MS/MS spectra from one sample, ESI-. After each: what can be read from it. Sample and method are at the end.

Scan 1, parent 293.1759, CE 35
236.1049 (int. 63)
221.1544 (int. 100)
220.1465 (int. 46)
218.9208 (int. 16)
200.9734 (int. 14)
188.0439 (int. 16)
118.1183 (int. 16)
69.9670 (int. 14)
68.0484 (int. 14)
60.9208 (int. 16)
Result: Ion formula C17H25O4-; adduct and structure open. A better scan would help confirm this. tR 1240 s.
Annotated peaks: 220.1465 C14H20O2-• | 221.1544 C14H21O2- | 236.1049 C13H16O4-•

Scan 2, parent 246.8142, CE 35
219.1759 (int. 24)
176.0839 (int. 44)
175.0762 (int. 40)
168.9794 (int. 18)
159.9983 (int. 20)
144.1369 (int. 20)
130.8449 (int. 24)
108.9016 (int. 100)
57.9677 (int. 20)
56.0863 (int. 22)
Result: Reads as inorganic or metal-containing ion. A better scan would help confirm this. The spectrum may be mixed. tR 1240 s.

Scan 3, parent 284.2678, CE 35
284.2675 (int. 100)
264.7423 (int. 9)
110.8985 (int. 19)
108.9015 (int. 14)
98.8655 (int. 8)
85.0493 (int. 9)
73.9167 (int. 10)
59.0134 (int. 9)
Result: Best ion formula, uncertain: C18H35O2-. The selected precursor is its M+1 isotope peak. tR 1239 s.

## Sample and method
Sample origin: Vibrio cholerae
Mass spectrometer: Thermo Fusion Orbitrap
Material: bacterial cells
Method: hilic neg
Strain: N16961 background
Sample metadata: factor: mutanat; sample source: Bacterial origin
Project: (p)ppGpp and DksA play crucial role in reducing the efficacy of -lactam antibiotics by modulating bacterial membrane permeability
